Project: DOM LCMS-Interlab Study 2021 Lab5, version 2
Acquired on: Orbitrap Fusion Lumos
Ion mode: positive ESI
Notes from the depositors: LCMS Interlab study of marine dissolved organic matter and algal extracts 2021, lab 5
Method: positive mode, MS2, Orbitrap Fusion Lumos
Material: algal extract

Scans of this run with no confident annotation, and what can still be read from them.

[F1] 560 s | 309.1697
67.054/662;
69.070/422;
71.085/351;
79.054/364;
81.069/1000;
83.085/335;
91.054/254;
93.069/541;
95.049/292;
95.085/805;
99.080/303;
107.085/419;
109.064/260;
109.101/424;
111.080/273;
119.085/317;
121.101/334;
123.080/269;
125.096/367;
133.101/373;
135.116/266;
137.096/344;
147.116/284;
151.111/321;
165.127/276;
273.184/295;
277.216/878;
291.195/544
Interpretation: Best ion formula, uncertain: C17H25O5+. This scan alone may not settle the call.
Peak formulas, by exact mass: 67.054: C5H7+; 69.070: C5H9+; 71.085: C5H11+; 79.054: C6H7+; 81.069: C6H9+; 83.085: C6H11+; 91.054: C7H7+; 93.069: C7H9+; 95.049: C6H7O+; 95.085: C7H11+; 99.080: C6H11O+; 107.085: C8H11+; 109.064: C7H9O+; 109.101: C8H13+; 111.080: C7H11O+; 119.085: C9H11+; 121.101: C9H13+; 123.080: C8H11O+; 125.096: C8H13O+; 133.101: C10H13+; 135.116: C10H15+; 137.096: C9H13O+; 147.116: C11H15+; 151.111: C10H15O+; 165.127: C11H17O+

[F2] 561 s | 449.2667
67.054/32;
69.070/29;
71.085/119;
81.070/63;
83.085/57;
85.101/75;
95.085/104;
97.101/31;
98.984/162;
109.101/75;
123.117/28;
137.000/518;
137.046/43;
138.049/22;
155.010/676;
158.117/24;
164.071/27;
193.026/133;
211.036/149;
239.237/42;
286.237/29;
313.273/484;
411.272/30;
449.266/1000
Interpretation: Small ions: 137.046 C5H5N4O+, 109.101 C8H13+, 95.085 C7H11+, 85.101 C6H13+, 83.085 C6H11+, 81.070 C6H9+, 71.085 C5H11+. Ranked ion formulas (unconfirmed): C22H42O7P+, score 0.44. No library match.

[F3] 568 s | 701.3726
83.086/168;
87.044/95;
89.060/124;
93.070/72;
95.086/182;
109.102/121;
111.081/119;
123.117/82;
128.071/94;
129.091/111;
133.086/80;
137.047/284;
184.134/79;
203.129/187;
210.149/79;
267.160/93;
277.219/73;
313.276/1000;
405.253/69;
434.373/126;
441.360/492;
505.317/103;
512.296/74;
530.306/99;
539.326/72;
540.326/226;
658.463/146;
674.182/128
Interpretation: Small ions: 93.070 C7H9+, 89.060 C4H9O2+, 87.044 C4H7O2+, 83.086 C6H11+. Formula: undetermined. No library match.

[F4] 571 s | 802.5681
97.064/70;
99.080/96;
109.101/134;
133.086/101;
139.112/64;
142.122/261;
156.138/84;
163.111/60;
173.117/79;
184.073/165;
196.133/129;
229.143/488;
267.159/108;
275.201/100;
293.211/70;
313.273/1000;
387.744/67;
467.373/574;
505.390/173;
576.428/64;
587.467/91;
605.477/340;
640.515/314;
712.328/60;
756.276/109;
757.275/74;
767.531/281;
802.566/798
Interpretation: Neutral losses: C6H10O5 to 640.515. Small ions: 173.117 C9H17O3+, 156.138 C9H18NO+, 142.122 C8H16NO+, 139.112 C9H15O+, 133.086 C6H13O3+, 109.101 C8H13+, 99.080 C6H11O+, 97.064 C6H9O+. Formula: undetermined. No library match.

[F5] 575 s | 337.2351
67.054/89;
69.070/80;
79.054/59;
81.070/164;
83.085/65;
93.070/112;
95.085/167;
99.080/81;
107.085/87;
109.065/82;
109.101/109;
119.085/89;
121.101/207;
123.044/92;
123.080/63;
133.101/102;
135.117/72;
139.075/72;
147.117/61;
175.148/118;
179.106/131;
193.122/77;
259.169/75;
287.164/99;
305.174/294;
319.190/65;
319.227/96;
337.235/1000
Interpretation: Best ion formula, uncertain: C18H34NaO4+. The call may need more than this one scan.
Peak formulas, by exact mass: 67.054: C5H7+; 69.070: C5H9+; 79.054: C6H7+; 81.070: C6H9+; 83.085: C6H11+; 93.070: C7H9+; 95.085: C7H11+; 99.080: C6H11O+; 107.085: C8H11+; 109.065: C7H9O+; 109.101: C8H13+; 119.085: C9H11+; 121.101: C9H13+; 123.044: C7H7O2+; 123.080: C8H11O+; 133.101: C10H13+; 135.117: C10H15+; 139.075: C8H11O2+; 147.117: C11H15+; 175.148: C13H19+; 179.106: C11H15O2+; 337.235: C18H34NaO4+ precursor

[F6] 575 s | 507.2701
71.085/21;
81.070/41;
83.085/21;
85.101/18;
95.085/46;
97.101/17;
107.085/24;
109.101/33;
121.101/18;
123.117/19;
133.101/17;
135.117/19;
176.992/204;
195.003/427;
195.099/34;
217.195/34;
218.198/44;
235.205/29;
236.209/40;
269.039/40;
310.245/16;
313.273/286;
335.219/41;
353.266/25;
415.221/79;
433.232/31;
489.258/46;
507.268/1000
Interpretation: Likely the lipid LPG 16:0 (C22H45O9P, [M+Na]+).
Peak formulas, by exact mass: 71.085: C5H11+; 81.070: C6H9+; 83.085: C6H11+; 85.101: C6H13+; 95.085: C7H11+; 107.085: C8H11+; 109.101: C8H13+; 121.101: C9H13+; 123.117: C9H15+; 133.101: C10H13+; 135.117: C10H15+; 176.992: C3H7NaO5P+; 195.003: C3H9NaO6P+; 195.099: C9H16NaO3+; 217.195: C16H25+; 235.205: C16H27O+; 269.039: C6H15NaO8P+; 313.273: C19H37O3+; 353.266: C19H38NaO4+; 415.221: C19H37NaO6P+ (loss of C3H8O3); 433.232: C19H39NaO7P+ (loss of C3H6O2); 489.258: C22H43NaO8P+ (loss of H2O); 507.268: C22H45NaO9P+ precursor

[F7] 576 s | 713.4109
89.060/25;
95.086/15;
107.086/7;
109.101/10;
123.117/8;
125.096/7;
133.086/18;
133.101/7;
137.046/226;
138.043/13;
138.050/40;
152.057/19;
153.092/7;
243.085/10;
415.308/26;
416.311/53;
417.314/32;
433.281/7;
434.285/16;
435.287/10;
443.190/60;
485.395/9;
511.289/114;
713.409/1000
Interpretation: Small ions: 95.086 C7H11+, 89.060 C4H9O2+. Formula: undetermined. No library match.

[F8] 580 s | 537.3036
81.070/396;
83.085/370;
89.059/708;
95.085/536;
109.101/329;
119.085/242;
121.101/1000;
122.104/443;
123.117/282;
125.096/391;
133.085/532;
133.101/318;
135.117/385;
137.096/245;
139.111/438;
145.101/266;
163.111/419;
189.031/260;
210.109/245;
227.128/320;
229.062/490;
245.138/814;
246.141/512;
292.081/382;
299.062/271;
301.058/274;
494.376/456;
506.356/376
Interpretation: Small ions: 163.111 C11H15O+, 145.101 C11H13+, 139.111 C9H15O+, 137.096 C9H13O+, 135.117 C10H15+, 133.101 C10H13+, 133.085 C6H13O3+, 125.096 C8H13O+, 123.117 C9H15+, 121.101 C9H13+, 119.085 C9H11+, 109.101 C8H13+, 95.085 C7H11+, 89.059 C4H9O2+, 83.085 C6H11+, 81.070 C6H9+. Commonly read as 133.085 (polyethylene glycol unit), 89.059 (polyethylene glycol unit), though other structures fit. Formula: undetermined. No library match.

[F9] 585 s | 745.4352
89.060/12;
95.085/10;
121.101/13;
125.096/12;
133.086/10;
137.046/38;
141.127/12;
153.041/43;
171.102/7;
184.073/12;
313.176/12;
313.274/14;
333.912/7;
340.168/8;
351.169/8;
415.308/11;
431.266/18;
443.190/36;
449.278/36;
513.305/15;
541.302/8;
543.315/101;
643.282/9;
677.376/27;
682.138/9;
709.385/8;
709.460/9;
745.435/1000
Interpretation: Small ions: 171.102 C9H15O3+, 141.127 C9H17O+, 137.046 C5H5N4O+, 133.086 C6H13O3+, 125.096 C8H13O+, 121.101 C9H13+, 95.085 C7H11+, 89.060 C4H9O2+. Formula: undetermined. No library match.

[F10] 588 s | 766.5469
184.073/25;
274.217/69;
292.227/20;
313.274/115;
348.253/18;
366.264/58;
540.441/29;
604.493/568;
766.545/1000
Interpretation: Best ion formula, uncertain: C43H76NO10+.
Peak formulas, by exact mass: 274.217: C18H28NO+; 313.274: C19H37O3+; 366.264: C21H36NO4+; 540.441: C35H58NO3+; 604.493: C37H66NO5+; 766.545: C43H76NO10+ precursor

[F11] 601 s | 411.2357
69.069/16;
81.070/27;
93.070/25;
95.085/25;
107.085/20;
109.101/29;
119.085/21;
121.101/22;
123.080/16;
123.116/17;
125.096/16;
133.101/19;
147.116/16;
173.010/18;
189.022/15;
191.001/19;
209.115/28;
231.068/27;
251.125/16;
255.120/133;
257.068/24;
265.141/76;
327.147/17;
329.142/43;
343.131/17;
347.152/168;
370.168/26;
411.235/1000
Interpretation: Small ions: 147.116 C11H15+, 133.101 C10H13+, 125.096 C8H13O+, 123.116 C9H15+, 123.080 C8H11O+, 121.101 C9H13+, 119.085 C9H11+, 109.101 C8H13+, 107.085 C8H11+, 95.085 C7H11+, 93.070 C7H9+, 81.070 C6H9+, 69.069 C5H9+. Formula: undetermined. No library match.

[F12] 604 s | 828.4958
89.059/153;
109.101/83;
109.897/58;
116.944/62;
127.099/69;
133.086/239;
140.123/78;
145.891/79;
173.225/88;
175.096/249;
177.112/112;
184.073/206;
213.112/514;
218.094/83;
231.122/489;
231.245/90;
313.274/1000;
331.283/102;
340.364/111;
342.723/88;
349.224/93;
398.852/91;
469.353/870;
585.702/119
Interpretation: Small ions: 133.086 C6H13O3+, 109.101 C8H13+, 89.059 C4H9O2+. Commonly read as 133.086 (polyethylene glycol unit), 89.059 (polyethylene glycol unit), though other structures fit. Formula: undetermined. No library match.

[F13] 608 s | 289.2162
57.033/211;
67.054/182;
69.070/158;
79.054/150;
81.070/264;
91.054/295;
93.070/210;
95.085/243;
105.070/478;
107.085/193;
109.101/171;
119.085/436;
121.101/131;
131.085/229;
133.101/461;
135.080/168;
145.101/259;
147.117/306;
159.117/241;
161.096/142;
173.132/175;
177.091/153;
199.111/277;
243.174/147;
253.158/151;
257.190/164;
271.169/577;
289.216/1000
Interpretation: The ion is C19H29O2+.
Peak formulas, by exact mass: 57.033: C3H5O+; 67.054: C5H7+; 69.070: C5H9+; 79.054: C6H7+; 81.070: C6H9+; 91.054: C7H7+; 93.070: C7H9+; 95.085: C7H11+; 105.070: C8H9+; 107.085: C8H11+; 109.101: C8H13+; 119.085: C9H11+; 121.101: C9H13+; 131.085: C10H11+; 133.101: C10H13+; 135.080: C9H11O+; 145.101: C11H13+; 147.117: C11H15+; 159.117: C12H15+; 161.096: C11H13O+; 173.132: C13H17+; 177.091: C11H13O2+; 243.174: C17H23O+ (loss of C2H6O); 257.190: C18H25O+ (loss of CH4O); 289.216: C19H29O2+ precursor

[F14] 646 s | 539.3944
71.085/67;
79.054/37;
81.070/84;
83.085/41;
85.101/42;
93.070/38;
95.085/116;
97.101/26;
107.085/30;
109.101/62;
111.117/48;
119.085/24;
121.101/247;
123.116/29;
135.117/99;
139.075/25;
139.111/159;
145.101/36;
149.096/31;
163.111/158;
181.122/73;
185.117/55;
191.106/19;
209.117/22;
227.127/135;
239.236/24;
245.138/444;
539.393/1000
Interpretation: Best ion formula, uncertain: C31H55O7+.
Peak formulas, by exact mass: 71.085: C5H11+; 79.054: C6H7+; 81.070: C6H9+; 83.085: C6H11+; 85.101: C6H13+; 93.070: C7H9+; 95.085: C7H11+; 97.101: C7H13+; 107.085: C8H11+; 109.101: C8H13+; 111.117: C8H15+; 119.085: C9H11+; 121.101: C9H13+; 123.116: C9H15+; 135.117: C10H15+; 139.075: C8H11O2+; 139.111: C9H15O+; 145.101: C11H13+; 149.096: C10H13O+; 163.111: C11H15O+; 181.122: C11H17O2+; 185.117: C10H17O3+; 191.106: C12H15O2+; 209.117: C12H17O3+; 227.127: C12H19O4+; 239.236: C16H31O+; 245.138: C12H21O5+; 539.393: C31H55O7+ precursor

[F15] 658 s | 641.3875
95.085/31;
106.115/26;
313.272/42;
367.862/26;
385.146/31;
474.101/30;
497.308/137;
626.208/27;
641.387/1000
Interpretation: Small ions: 95.085 C7H11+. Ranked ion formulas (unconfirmed): C32H58NaO11+, score 0.44. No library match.

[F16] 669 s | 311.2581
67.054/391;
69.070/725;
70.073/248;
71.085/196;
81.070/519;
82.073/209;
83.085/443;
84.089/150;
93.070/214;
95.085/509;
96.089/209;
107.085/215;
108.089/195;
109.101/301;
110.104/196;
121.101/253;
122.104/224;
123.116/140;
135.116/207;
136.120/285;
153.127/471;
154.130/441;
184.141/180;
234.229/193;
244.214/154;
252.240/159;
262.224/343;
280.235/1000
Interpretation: The ion is C19H35O3+.
Peak formulas, by exact mass: 67.054: C5H7+; 69.070: C5H9+; 71.085: C5H11+; 81.070: C6H9+; 83.085: C6H11+; 93.070: C7H9+; 95.085: C7H11+; 107.085: C8H11+; 109.101: C8H13+; 121.101: C9H13+; 123.116: C9H15+; 135.116: C10H15+; 153.127: C10H17O+

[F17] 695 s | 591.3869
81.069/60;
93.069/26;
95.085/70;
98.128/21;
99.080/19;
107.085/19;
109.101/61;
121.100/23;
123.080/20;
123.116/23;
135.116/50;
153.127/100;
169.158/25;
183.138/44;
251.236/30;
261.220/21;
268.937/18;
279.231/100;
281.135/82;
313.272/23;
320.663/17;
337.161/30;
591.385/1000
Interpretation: Small ions: 169.158 C11H21O+, 153.127 C10H17O+, 135.116 C10H15+, 123.116 C9H15+, 123.080 C8H11O+, 121.100 C9H13+, 109.101 C8H13+, 107.085 C8H11+, 99.080 C6H11O+, 95.085 C7H11+, 93.069 C7H9+, 81.069 C6H9+. Ranked ion formulas (unconfirmed): C38H55O3S+, score 0.36; C32H56NaO8+, score 0.29. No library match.

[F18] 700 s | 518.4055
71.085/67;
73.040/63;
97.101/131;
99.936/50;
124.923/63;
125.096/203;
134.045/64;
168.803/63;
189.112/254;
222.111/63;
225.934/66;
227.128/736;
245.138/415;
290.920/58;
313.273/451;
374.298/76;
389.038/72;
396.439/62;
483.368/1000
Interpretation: Best ion formula, uncertain: C28H56NO7+.
Peak formulas, by exact mass: 71.085: C5H11+; 97.101: C7H13+; 125.096: C8H13O+; 189.112: C9H17O4+; 222.111: C12H16NO3+; 227.128: C12H19O4+; 245.138: C12H21O5+; 313.273: C19H37O3+; 483.368: C28H51O6+ (loss of H2O + NH3)

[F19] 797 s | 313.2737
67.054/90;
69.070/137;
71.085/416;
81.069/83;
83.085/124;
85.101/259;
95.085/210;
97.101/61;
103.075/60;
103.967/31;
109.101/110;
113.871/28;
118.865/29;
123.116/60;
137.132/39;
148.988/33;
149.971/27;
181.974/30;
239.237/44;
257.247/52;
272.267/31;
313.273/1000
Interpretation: Likely the lipid MG 16:0 (C19H38O4, [M+H-H2O]+).
Peak formulas, by exact mass: 67.054: C5H7+; 69.070: C5H9+; 71.085: C5H11+; 81.069: C6H9+; 83.085: C6H11+; 85.101: C6H13+; 95.085: C7H11+; 97.101: C7H13+; 103.075: C5H11O2+; 109.101: C8H13+; 123.116: C9H15+; 137.132: C10H17+; 239.237: C16H31O+ (loss of C3H6O2); 257.247: C16H33O2+ (loss of C3H4O); 313.273: C19H37O3+ precursor
